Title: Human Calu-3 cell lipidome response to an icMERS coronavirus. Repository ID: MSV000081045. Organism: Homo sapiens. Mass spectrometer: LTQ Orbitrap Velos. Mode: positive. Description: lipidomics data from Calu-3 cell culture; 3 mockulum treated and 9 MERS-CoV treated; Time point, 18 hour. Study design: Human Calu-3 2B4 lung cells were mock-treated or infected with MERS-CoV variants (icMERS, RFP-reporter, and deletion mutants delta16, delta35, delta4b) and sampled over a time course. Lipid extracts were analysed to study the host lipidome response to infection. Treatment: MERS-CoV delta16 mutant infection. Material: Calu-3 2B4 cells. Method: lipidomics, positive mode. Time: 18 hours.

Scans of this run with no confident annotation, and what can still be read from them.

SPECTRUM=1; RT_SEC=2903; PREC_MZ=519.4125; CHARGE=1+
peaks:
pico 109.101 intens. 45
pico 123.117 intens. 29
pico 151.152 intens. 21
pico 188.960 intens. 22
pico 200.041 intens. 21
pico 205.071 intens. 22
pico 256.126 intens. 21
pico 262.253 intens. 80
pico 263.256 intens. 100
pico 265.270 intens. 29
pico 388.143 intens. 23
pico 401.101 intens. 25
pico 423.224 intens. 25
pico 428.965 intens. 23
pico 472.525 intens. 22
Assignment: Small ions: 123.117 C9H15+, 109.101 C8H13+.

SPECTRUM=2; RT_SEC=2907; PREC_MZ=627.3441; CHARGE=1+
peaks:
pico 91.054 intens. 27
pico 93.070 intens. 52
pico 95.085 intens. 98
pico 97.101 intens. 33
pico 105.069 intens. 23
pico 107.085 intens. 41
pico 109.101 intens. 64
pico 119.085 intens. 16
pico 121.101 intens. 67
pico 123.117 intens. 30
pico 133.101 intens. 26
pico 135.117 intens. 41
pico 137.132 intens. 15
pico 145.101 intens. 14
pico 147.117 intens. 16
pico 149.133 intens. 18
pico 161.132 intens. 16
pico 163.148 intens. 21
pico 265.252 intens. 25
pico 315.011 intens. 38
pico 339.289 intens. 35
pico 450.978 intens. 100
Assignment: Small ions: 163.148 C12H19+, 161.132 C12H17+, 149.133 C11H17+, 147.117 C11H15+, 145.101 C11H13+, 137.132 C10H17+, 135.117 C10H15+, 133.101 C10H13+, 123.117 C9H15+, 121.101 C9H13+, 119.085 C9H11+, 109.101 C8H13+, 107.085 C8H11+, 105.069 C8H9+, 97.101 C7H13+, 95.085 C7H11+, 93.070 C7H9+, 91.054 C7H7+. Commonly read as 91.054 (benzyl or tropylium), though other structures fit.

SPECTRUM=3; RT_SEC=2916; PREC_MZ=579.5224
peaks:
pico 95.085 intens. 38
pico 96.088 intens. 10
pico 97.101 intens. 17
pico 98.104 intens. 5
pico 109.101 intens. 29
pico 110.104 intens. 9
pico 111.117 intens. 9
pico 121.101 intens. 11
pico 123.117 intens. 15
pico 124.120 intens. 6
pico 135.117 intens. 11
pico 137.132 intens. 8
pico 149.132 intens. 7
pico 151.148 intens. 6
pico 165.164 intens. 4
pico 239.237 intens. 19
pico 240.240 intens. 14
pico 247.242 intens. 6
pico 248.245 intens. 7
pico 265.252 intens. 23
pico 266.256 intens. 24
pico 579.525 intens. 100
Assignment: Small ions: 165.164 C12H21+, 151.148 C11H19+, 149.132 C11H17+, 137.132 C10H17+, 135.117 C10H15+, 123.117 C9H15+, 121.101 C9H13+, 111.117 C8H15+, 109.101 C8H13+, 97.101 C7H13+, 95.085 C7H11+.

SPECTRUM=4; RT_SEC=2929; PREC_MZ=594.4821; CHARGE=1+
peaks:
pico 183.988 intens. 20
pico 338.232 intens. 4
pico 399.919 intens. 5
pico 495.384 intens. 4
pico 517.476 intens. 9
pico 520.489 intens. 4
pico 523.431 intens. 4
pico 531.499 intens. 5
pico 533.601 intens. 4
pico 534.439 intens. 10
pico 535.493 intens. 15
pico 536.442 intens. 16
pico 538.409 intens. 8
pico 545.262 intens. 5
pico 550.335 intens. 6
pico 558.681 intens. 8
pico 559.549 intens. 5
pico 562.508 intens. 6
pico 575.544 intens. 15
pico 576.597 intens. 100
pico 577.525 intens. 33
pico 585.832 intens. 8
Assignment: The ion is C32H69NO6P+. A better scan would help confirm this.

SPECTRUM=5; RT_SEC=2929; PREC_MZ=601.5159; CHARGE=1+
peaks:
pico 91.054 intens. 27 (C7H7+)
pico 93.069 intens. 68 (C7H9+)
pico 95.085 intens. 100 (C7H11+)
pico 97.064 intens. 13 (C6H9O+)
pico 97.101 intens. 22 (C7H13+)
pico 105.069 intens. 17 (C8H9+)
pico 107.085 intens. 48 (C8H11+)
pico 109.101 intens. 58 (C8H13+)
pico 119.085 intens. 20 (C9H11+)
pico 121.101 intens. 62 (C9H13+)
pico 123.117 intens. 32 (C9H15+)
pico 131.085 intens. 23 (C10H11+)
pico 133.101 intens. 11 (C10H13+)
pico 135.117 intens. 34 (C10H15+)
pico 137.132 intens. 11 (C10H17+)
pico 145.101 intens. 15 (C11H13+)
pico 159.117 intens. 14 (C12H15+)
pico 205.195 intens. 16 (C15H25+)
pico 313.273 intens. 83 (C19H37O3+)
pico 318.240 intens. 23
pico 341.304 intens. 25 (C21H41O3+)
pico 601.523 intens. 38 (C39H69O4+ precursor)
Assignment: Best ion formula, uncertain: C39H69O4+.

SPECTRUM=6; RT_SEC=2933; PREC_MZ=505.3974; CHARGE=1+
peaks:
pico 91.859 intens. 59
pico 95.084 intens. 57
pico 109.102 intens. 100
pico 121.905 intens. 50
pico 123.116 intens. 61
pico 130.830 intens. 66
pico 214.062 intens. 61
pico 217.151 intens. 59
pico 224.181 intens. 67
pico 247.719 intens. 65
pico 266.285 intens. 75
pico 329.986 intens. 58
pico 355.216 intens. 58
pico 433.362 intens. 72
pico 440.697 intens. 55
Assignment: Likely siloxane background ion. A better scan would help confirm this.

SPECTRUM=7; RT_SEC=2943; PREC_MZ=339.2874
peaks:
pico 93.069 intens. 5 (C7H9+)
pico 95.085 intens. 16 (C7H11+)
pico 97.064 intens. 3 (C6H9O+)
pico 97.101 intens. 14 (C7H13+)
pico 107.085 intens. 7 (C8H11+)
pico 109.101 intens. 11 (C8H13+)
pico 111.080 intens. 2 (C7H11O+)
pico 111.116 intens. 6 (C8H15+)
pico 121.101 intens. 16 (C9H13+)
pico 123.117 intens. 5 (C9H15+)
pico 125.096 intens. 3 (C8H13O+)
pico 135.117 intens. 15 (C10H15+)
pico 137.132 intens. 2 (C10H17+)
pico 139.111 intens. 3 (C9H15O+)
pico 149.132 intens. 9 (C11H17+ (loss of C10H22O3))
pico 151.148 intens. 3 (C11H19+ (loss of C10H20O3))
pico 153.127 intens. 3 (C10H17O+ (loss of C11H22O2))
pico 163.148 intens. 4 (C12H19+ (loss of C9H20O3))
pico 177.163 intens. 2 (C13H21+ (loss of C8H18O3))
pico 247.242 intens. 5 (C18H31+ (loss of C3H8O3))
pico 265.253 intens. 6 (C18H33O+ (loss of C3H6O2))
pico 339.289 intens. 100 (C21H39O3+ precursor)
Assignment: C21H39O3+; most likely C21H40O4 as [M+H-H2O]+. No structure assigned.

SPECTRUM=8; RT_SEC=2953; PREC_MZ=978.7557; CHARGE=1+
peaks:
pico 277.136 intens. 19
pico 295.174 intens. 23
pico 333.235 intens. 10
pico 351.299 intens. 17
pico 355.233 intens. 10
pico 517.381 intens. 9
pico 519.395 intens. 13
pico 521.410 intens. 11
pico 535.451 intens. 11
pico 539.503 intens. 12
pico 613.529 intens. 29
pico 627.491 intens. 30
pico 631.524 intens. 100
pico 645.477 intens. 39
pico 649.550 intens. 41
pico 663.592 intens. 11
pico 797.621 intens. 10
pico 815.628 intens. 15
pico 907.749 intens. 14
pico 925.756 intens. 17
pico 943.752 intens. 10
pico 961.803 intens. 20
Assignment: Best ion formula, uncertain: C57H104NO11+. A better scan would help confirm this.

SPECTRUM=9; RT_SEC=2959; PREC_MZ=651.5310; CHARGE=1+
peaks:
pico 140.955 intens. 6
pico 142.938 intens. 7
pico 144.982 intens. 6
pico 154.963 intens. 6
pico 156.987 intens. 8
pico 158.951 intens. 7
pico 169.028 intens. 8
pico 170.997 intens. 9
pico 183.002 intens. 8
pico 185.032 intens. 8
pico 197.105 intens. 7
pico 199.039 intens. 7 (C12H7O3+)
pico 201.050 intens. 9
pico 211.039 intens. 8 (C13H7O3+)
pico 213.098 intens. 7
pico 223.069 intens. 7
pico 239.143 intens. 7 (C17H19O+)
pico 267.153 intens. 10
pico 293.174 intens. 7 (C17H25O4+)
pico 341.285 intens. 100 (C24H37O+)
pico 367.233 intens. 21
pico 633.483 intens. 8
Assignment: Best ion formula, uncertain: C43H71O4+.

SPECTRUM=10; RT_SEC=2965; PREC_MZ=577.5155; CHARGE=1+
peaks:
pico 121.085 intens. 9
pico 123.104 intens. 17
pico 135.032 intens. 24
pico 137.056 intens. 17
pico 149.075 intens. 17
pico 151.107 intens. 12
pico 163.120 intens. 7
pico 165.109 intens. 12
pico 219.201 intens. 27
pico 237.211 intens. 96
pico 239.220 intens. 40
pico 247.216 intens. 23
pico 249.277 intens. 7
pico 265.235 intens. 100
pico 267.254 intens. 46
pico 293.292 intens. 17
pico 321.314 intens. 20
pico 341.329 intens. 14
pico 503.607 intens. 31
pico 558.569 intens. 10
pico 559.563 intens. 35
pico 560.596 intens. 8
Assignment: The ion is C37H69O4+. A better scan would help confirm this.

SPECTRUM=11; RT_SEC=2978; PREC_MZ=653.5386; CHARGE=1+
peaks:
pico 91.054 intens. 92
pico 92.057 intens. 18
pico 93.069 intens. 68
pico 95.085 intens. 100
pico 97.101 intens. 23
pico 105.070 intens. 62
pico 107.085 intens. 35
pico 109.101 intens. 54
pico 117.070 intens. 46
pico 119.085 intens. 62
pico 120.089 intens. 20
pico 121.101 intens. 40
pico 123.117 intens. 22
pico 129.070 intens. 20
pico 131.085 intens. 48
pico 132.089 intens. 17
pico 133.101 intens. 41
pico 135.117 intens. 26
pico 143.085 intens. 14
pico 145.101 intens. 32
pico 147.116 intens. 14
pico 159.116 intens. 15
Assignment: Small ions: 159.116 C12H15+, 147.116 C11H15+, 145.101 C11H13+, 143.085 C11H11+, 135.117 C10H15+, 133.101 C10H13+, 131.085 C10H11+, 129.070 C10H9+, 123.117 C9H15+, 121.101 C9H13+, 119.085 C9H11+, 117.070 C9H9+, 109.101 C8H13+, 107.085 C8H11+, 105.070 C8H9+, 97.101 C7H13+, 95.085 C7H11+, 93.069 C7H9+, 91.054 C7H7+. Commonly read as 91.054 (benzyl or tropylium), though other structures fit.

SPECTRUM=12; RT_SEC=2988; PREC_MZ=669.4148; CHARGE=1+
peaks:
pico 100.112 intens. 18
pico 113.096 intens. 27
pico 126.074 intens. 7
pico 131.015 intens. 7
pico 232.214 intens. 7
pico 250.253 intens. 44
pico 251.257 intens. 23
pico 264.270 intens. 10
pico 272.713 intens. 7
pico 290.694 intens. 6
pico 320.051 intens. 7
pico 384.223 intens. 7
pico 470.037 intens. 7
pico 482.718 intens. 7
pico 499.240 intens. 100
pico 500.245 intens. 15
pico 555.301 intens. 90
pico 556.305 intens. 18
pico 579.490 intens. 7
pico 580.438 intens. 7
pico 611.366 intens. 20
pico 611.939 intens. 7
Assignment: Small ions: 113.096 C7H13O+, 100.112 C6H14N+.

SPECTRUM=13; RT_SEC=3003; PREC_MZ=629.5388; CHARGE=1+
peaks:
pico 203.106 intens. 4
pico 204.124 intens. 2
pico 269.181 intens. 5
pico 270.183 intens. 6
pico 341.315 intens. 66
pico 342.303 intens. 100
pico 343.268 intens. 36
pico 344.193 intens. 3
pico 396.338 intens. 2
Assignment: Best ion formula, uncertain: C41H71O4+. What was isolated is the M+2 isotope of that ion.

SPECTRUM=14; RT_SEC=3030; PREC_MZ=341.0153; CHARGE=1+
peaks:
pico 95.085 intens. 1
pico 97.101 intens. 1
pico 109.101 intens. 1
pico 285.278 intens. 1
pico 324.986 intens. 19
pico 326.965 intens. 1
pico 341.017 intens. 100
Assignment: Small ions: 95.085 C7H11+. Candidate ion formulas, none certain: C18H14BrO2+ (score 0.18, explains 79%); C10H13O11S+ (score 0.13, explains 79%).

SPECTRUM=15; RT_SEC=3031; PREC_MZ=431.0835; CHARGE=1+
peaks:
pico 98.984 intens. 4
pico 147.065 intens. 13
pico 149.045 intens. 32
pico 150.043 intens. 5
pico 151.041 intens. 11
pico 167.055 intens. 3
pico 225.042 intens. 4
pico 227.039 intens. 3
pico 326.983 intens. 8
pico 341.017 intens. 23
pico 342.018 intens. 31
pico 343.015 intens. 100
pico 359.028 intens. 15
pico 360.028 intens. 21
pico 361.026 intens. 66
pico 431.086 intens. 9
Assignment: Likely metal adduct ion.

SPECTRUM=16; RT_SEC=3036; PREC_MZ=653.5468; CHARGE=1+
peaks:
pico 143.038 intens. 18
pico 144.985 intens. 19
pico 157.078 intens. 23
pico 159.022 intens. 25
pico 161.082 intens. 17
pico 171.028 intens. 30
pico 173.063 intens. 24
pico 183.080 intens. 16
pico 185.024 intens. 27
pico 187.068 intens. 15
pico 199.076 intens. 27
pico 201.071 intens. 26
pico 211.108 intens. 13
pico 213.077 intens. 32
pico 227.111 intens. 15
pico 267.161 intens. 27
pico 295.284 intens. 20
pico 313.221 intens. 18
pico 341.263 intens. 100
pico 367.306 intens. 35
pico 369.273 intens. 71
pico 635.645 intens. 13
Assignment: The ion is C43H73O4+. A better scan would help confirm this. Some main peaks are unassigned, so the spectrum may be mixed.

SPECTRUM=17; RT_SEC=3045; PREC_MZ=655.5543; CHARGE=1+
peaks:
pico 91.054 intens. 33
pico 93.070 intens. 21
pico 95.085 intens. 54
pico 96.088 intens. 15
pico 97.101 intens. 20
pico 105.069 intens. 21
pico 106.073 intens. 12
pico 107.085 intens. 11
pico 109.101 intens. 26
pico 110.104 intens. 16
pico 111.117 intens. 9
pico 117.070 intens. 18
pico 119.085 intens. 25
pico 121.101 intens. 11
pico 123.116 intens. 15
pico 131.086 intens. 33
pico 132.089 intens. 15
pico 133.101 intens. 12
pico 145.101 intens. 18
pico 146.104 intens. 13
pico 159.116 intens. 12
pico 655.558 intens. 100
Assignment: Small ions: 159.116 C12H15+, 145.101 C11H13+, 133.101 C10H13+, 131.086 C10H11+, 123.116 C9H15+, 121.101 C9H13+, 119.085 C9H11+, 117.070 C9H9+, 111.117 C8H15+, 109.101 C8H13+, 107.085 C8H11+, 105.069 C8H9+, 97.101 C7H13+, 95.085 C7H11+, 93.070 C7H9+, 91.054 C7H7+. Commonly read as 91.054 (benzyl or tropylium), though other structures fit.

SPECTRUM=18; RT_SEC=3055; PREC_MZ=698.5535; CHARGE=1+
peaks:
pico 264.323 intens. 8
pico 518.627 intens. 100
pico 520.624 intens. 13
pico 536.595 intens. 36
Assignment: The ion is C40H76NO8+. A better scan would help confirm this. Some main peaks are unassigned, so the spectrum may be mixed.

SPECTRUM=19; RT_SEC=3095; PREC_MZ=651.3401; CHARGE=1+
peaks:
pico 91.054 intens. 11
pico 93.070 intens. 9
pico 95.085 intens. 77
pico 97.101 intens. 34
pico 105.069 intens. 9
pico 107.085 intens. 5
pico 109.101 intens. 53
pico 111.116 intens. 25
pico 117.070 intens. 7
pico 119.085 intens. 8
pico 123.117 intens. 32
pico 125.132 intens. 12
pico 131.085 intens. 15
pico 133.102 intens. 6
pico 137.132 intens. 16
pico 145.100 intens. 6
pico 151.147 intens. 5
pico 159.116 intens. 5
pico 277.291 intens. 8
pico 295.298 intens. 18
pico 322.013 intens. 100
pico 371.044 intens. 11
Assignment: Small ions: 137.132 C10H17+, 133.102 C10H13+, 131.085 C10H11+, 125.132 C9H17+, 123.117 C9H15+, 119.085 C9H11+, 117.070 C9H9+, 111.116 C8H15+, 109.101 C8H13+, 107.085 C8H11+, 105.069 C8H9+, 97.101 C7H13+, 95.085 C7H11+, 93.070 C7H9+, 91.054 C7H7+. Candidate ion formulas, none certain: C40H47N2O6+ (score 0.15, explains 87%).

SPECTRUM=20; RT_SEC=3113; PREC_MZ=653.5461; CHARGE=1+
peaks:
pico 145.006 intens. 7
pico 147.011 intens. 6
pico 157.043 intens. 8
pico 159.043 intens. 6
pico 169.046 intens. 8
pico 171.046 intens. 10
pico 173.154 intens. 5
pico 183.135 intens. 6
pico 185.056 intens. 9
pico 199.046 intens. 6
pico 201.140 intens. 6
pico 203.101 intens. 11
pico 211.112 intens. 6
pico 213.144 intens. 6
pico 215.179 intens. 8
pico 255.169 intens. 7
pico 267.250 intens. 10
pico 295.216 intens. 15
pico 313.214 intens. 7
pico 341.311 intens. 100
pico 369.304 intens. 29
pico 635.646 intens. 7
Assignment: The ion is C43H73O4+. A better scan would help confirm this. Some main peaks are unassigned, so the spectrum may be mixed.

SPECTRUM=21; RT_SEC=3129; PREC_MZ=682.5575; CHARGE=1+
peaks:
pico 252.269 intens. 13 (C17H34N+)
pico 256.264 intens. 2
pico 264.268 intens. 100 (C18H34N+)
pico 265.272 intens. 5
pico 282.279 intens. 12 (C18H36NO+)
pico 502.498 intens. 2
pico 504.514 intens. 4
pico 520.509 intens. 3
Assignment: Likely the lipid HexCer 34:1;O2 (C40H77NO8, [M+H-H2O]+).

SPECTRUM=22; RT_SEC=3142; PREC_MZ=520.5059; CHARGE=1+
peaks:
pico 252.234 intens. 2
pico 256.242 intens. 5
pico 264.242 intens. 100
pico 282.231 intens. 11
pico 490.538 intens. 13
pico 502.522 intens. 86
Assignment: The ion is C34H66NO2+. A better scan would help confirm this. Some main peaks are unassigned, so the spectrum may be mixed.
